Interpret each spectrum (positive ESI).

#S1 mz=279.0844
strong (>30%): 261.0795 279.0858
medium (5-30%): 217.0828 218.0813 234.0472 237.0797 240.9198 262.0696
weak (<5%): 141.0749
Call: Tentative composition C12H16NaO6+. This scan alone may not settle the call. tR 2.7 min.

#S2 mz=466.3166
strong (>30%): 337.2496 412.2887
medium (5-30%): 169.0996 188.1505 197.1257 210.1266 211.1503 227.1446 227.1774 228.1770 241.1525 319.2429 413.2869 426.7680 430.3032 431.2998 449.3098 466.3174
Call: Neutral losses: 3 H2O to 412.2887. Tentatively glycocholic acid, CC(CCC(=O)NCC(=O)O)C1CCC2C3C(O)CC4CC(O)CCC4(C)C3CC(O)C12C or a related isomer (C26H43NO6, [M+H]+). Likely class: Steroids and steroid derivatives. tR 3.4 min.
Ranked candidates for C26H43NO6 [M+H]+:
  glycocholic acid, CC(CCC(=O)NCC(=O)O)C1CCC2C3C(O)CC4CC(O)CCC4(C)C3CC(O)C12C, p=0.10
  CC(CCC(=O)NCC(=O)O)C1CCC2C3(O)CCC4CC(O)CCC4(C)C3CC(O)C12C, p=0.07
  glycohyocholic acid, CC(CCC(=O)NCC(=O)O)C1CCC2C3C(O)C(O)C4CC(O)CCC4(C)C3CCC12C, p=0.06
  CC(CCC(=O)NCC(=O)O)C1CCC2C3CC(O)C4CC(O)CCC4(C)C3CC(O)C12C, p=0.04
  something else, p=0.73

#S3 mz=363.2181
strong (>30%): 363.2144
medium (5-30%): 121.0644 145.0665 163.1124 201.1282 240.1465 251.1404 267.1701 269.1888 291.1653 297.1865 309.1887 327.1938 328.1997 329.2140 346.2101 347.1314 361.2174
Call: Neutral losses: 3 H2O to 309.1887. tR 3.1 min.

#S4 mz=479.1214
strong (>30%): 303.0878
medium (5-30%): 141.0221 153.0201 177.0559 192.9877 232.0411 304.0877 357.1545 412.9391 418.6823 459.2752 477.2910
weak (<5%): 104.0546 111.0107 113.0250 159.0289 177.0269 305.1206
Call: Tentative composition C22H23O12+. tR 2.9 min.

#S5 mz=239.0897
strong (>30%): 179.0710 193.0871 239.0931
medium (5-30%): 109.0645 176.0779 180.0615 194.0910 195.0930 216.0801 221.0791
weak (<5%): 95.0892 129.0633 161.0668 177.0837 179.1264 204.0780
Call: Ion C12H15O5+, likely [M+H]+ of C12H14O5; structure open. This scan alone may not settle the call. tR 2.7 min.
Ranked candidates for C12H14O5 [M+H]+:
  3-carboxy-4-methyl-5-propylene-2-furanpropanoic acid, CC=Cc1oc(CCC(=O)O)c(C(=O)O)c1C, p=0.17
  3,4-dimethyl-5-carboxyethyl-2-furanacrylic acid, Cc1c(C=CC(=O)O)oc(CCC(=O)O)c1C, p=0.03
  something else, p=0.80

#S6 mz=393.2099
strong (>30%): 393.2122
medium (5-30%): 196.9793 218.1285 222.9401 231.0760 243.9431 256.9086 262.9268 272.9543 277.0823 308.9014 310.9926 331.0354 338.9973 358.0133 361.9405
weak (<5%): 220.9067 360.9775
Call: Tentative composition C16H34NaO9+. Another ion of the same compound would help confirm this. tR 2.4 min.

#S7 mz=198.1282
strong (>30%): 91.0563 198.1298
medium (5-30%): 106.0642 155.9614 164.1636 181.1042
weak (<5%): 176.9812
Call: The ion is C14H16N+. This scan alone may not settle the call. tR 2.6 min.

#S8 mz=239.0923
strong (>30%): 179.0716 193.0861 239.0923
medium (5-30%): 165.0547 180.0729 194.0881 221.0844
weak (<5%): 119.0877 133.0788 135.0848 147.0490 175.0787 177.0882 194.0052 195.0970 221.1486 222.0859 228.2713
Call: Neutral losses: C2H4O2 to 179.0716. Ion C12H15O5+, likely [M+H]+ of C12H14O5; structure open. This scan alone may not settle the call. tR 2.7 min.
Ranked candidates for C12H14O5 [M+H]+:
  3-carboxy-4-methyl-5-propylene-2-furanpropanoic acid, CC=Cc1oc(CCC(=O)O)c(C(=O)O)c1C, p=0.19
  3,4-dimethyl-5-carboxyethyl-2-furanacrylic acid, Cc1c(C=CC(=O)O)oc(CCC(=O)O)c1C, p=0.04
  something else, p=0.77

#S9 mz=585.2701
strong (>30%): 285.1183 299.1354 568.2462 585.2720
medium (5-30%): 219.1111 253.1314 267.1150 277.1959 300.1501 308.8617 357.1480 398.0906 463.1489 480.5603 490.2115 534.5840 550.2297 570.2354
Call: Neutral losses: NH3 to 568.2462. Tentative composition C33H37N4O6+. Likely class: Tetrapyrroles and derivatives. tR 2.9 min.
Ranked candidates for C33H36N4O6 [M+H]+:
  C=CC1=C(C)C(=O)NC1=Cc1[nH]c(Cc2[nH]c(C=C3NC(=O)C(C)=C3C=C)c(C)c2CCC(=O)O)c(CCC(=O)O)c1C, p=0.08
  C=Cc1c(O)[nH]c(=Cc2[nH]c(Cc3[nH]c(C=c4[nH]c(O)c(C=C)c4=C)c(C)c3CCC(=O)O)c(CCC(=O)O)c2C)c1=C, p=0.05
  C=Cc1c(Cc2[nH]c(C=C3NC(=O)C(C)=C3CCC(=O)O)c(C)c2C=C)[nH]c(C=C2NC(=O)C(C)=C2CCC(=O)O)c1C, p=0.04
  something else, p=0.83

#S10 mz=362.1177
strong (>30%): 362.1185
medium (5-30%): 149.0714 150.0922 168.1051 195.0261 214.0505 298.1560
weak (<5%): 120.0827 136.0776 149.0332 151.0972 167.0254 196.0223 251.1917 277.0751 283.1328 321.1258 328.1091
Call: Likely Omeprazole sulfone, COc1ccc2nc(S(=O)(=O)Cc3ncc(C)c(OC)c3C)[nH]c2c1 (C17H19N3O4S, [M+H]+). Likely class: Benzimidazoles. tR 3.0 min.
Ranked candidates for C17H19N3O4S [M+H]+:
  Omeprazole sulfone, COc1ccc2nc(S(=O)(=O)Cc3ncc(C)c(OC)c3C)[nH]c2c1, p=0.89
  something else, p=0.11

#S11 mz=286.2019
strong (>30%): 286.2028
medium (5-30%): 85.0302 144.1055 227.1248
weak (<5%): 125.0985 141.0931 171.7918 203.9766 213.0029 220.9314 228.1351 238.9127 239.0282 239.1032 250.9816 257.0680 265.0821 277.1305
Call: The ion is C15H28NO4+. tR 2.9 min.

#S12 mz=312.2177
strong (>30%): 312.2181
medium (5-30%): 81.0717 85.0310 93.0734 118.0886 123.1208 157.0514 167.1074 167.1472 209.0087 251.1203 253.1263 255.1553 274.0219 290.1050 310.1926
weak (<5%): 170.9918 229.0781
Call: Tentative composition C17H30NO4+. This scan alone may not settle the call. tR 3.0 min.

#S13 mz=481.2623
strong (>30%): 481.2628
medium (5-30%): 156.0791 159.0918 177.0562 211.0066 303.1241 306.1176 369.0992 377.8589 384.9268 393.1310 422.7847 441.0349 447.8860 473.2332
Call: The ion is C20H42NaO11+. Another ion of the same compound would help confirm this. tR 2.5 min.

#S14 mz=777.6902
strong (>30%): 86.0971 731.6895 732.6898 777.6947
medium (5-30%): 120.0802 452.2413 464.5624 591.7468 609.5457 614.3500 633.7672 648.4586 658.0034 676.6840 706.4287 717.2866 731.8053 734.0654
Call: Neutral losses: CH2O2 to 731.6895. Fragments with one fitting formula: 86.0971 C5H12N+. Commonly read as 86.0971 (leucine or isoleucine immonium), though other structures fit. tR 3.4 min.

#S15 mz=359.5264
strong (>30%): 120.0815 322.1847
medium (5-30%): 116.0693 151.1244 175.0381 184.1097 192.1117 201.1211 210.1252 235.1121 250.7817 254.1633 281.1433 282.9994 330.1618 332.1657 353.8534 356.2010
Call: Fragments with one fitting formula: 151.1244 C9H15N2+, 120.0815 C8H10N+. Commonly read as 120.0815 (phenylalanine immonium), though other structures fit. tR 2.4 min.

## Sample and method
Source: Homo sapiens
Instrument: maXis
Project: DrugMetabolism
Keywords: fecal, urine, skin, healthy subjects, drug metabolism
